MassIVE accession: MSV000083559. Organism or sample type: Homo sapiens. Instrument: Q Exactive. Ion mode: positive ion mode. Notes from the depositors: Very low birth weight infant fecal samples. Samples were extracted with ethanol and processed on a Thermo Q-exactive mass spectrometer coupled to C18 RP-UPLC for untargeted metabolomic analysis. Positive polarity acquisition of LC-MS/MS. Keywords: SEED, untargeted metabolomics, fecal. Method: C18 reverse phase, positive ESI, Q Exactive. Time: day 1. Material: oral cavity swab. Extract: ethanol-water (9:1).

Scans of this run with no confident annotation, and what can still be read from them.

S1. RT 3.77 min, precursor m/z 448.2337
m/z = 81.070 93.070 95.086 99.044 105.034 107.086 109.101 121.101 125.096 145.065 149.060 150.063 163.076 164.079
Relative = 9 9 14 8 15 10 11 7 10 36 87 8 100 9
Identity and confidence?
C24H34NO7+; most likely C24H30O7 as [M+NH4]+. No structure assigned. A better scan would help confirm this.
Peaks:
  81.070: C6H9+
  93.070: C7H9+
  95.086: C7H11+
  99.044: C5H7O2+
  105.034: C7H5O+
  107.086: C8H11+
  109.101: C8H13+
  121.101: C9H13+
  125.096: C8H13O+
  145.065: C10H9O+
  149.060: C9H9O2+
  163.076: C10H11O2+

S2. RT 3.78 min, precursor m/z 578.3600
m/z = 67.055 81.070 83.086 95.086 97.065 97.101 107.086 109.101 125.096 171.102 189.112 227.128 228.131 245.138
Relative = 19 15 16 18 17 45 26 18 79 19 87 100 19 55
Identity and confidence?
By mass alone: 171.102 C9H15O3+, 109.101 C8H13+, 107.086 C8H11+, 97.101 C7H13+, 95.086 C7H11+, 83.086 C6H11+, 81.070 C6H9+, 67.055 C5H7+.

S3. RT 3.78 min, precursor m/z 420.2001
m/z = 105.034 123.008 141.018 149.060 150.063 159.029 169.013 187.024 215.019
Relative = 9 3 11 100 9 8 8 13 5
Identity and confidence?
[M+NH4]+ of C22H26O7, probably 2-[2-[2-(2-benzoyloxyethoxy)ethoxy]ethoxy]ethyl benzoate, O=C(OCCOCCOCCOCCOC(=O)c1ccccc1)c1ccccc1.
Possible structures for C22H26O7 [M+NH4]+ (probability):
  2-[2-[2-(2-benzoyloxyethoxy)ethoxy]ethoxy]ethyl benzoate, O=C(OCCOCCOCCOCCOC(=O)c1ccccc1)c1ccccc1: 74%
  something else: 26%
Peaks:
  105.034: C7H5O+ benzoyl
  141.018: C6H5O4+
  149.060: C9H9O2+ (*CCOC(=O)c1ccccc1)
  159.029: C6H7O5+
  169.013: C7H5O5+
  187.024: C7H7O6+
  215.019: C8H7O7+

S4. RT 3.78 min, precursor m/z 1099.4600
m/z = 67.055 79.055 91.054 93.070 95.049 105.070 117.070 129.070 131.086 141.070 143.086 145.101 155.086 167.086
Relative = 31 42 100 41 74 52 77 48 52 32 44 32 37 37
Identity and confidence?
By mass alone: 155.086 C12H11+, 145.101 C11H13+, 143.086 C11H11+, 141.070 C11H9+, 131.086 C10H11+, 129.070 C10H9+, 117.070 C9H9+, 105.070 C8H9+, 93.070 C7H9+, 91.054 C7H7+, 79.055 C6H7+, 67.055 C5H7+. Often a marker: 91.054 (benzyl or tropylium); isomers are possible.

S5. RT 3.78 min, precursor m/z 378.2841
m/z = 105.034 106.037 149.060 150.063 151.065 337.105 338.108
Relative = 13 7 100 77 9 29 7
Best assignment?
Tentative composition C19H40NO6+.
Peaks:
  105.034: C7H5O+
  149.060: C9H9O2+

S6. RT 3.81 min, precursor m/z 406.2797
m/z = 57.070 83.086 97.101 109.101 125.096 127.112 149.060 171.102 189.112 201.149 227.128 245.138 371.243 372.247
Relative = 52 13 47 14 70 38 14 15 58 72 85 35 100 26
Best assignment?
Tentative composition C20H40NO7+.
Peaks:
  57.070: C4H9+
  83.086: C6H11+
  97.101: C7H13+
  109.101: C8H13+
  125.096: C8H13O+
  127.112: C8H15O+
  149.060: C9H9O2+
  171.102: C9H15O3+
  189.112: C9H17O4+
  201.149: C11H21O3+
  245.138: C12H21O5+
  371.243: C20H35O6+

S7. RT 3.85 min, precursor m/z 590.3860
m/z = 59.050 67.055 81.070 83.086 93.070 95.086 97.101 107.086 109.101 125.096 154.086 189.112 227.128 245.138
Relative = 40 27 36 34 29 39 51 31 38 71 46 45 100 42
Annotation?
Formula candidates: C37H52NO5+ (score 0.25, explains 100%). By mass alone: 109.101 C8H13+, 107.086 C8H11+, 97.101 C7H13+, 95.086 C7H11+, 93.070 C7H9+, 83.086 C6H11+, 81.070 C6H9+, 67.055 C5H7+, 59.050 C3H7O+.

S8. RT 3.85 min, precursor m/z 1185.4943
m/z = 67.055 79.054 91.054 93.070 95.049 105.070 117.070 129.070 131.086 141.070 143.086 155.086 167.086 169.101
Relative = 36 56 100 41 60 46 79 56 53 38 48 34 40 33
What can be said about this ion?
By mass alone: 169.101 C13H13+, 155.086 C12H11+, 143.086 C11H11+, 141.070 C11H9+, 131.086 C10H11+, 129.070 C10H9+, 117.070 C9H9+, 105.070 C8H9+, 93.070 C7H9+, 91.054 C7H7+, 79.054 C6H7+, 67.055 C5H7+. Often a marker: 91.054 (benzyl or tropylium); isomers are possible.
